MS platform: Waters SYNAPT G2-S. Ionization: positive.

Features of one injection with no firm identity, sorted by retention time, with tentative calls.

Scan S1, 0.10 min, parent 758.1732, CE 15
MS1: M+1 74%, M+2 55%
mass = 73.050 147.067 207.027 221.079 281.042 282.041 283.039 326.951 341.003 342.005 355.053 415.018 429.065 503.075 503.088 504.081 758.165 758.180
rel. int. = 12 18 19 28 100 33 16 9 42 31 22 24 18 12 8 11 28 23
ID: Candidate ion formulas, none certain: C38H33ClN3O12+ (score 0.16, explains 93%).

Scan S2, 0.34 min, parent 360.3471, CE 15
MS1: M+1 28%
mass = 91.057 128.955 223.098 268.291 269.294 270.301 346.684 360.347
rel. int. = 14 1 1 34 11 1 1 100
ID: Ion formula probably C21H46NO3+. The call may need more than this one scan.

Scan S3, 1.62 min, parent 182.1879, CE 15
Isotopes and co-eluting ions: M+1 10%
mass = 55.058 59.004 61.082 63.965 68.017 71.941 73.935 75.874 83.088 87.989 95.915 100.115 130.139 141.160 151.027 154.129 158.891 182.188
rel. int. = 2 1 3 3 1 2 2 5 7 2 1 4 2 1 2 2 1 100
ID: No confident match or formula.

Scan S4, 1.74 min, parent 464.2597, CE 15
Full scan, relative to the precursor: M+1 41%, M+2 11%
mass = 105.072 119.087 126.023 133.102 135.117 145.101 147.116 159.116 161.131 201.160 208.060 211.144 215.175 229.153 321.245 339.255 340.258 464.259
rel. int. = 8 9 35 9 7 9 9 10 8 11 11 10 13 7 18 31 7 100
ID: Fragments with one fitting formula: 135.117 C10H15+.

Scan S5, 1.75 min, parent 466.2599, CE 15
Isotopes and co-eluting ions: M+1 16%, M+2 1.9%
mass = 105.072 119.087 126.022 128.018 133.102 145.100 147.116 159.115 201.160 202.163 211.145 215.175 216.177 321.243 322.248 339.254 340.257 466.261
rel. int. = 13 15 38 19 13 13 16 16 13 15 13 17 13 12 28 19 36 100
assignment = [C5H13S+] - [C2H8NO3S+] - [C10H13+] [C11H13+] [C11H15+] [C12H15+] - [C11H24NS+] - - [C12H26NS+] - - [C20H35O4+] - [C25H40NO5S+ precursor]
ID: Ion formula probably C25H40NO5S+.

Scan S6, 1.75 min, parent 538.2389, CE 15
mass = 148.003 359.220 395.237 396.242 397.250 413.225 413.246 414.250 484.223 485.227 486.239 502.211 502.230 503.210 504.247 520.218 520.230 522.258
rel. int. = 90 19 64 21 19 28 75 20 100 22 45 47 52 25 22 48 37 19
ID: Neutral losses: H2O to 520.230, H2S to 504.247. Candidate ion formulas, none certain: C26H34F2N3O7+ (score 0.11, explains 87%); C29H36N3O5S+ (score 0.10, explains 92%).

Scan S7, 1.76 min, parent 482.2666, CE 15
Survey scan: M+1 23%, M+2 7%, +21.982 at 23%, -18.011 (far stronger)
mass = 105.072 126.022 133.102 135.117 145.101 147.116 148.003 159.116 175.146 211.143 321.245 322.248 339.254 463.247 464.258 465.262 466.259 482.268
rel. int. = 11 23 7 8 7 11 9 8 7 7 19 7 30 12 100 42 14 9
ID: Neutral losses: H2O to 464.258. Fragments with one fitting formula: 135.117 C10H15+. Candidate ion formulas, none certain: C24H40N3O5S+ (score 0.25, explains 92%); C27H36N3O5+ (score 0.11, explains 87%).

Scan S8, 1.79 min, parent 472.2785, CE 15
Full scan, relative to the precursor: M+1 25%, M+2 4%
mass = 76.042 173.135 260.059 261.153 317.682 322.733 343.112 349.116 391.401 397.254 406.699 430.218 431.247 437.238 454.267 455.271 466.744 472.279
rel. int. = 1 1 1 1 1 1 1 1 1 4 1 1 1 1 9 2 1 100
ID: Neutral losses: H2O to 454.267, H2O + NH3 to 437.238. Candidate ion formulas, none certain: C30H35FN3O+ (score 0.85, explains 59%). The first would be C30H34FN3O as [M+H]+. Assuming C30H35FN3O+: fragments: 454.267 C30H33FN3+, 437.238 C30H30FN2+, 431.247 C28H32FN2O+, 397.254 C29H33O+.
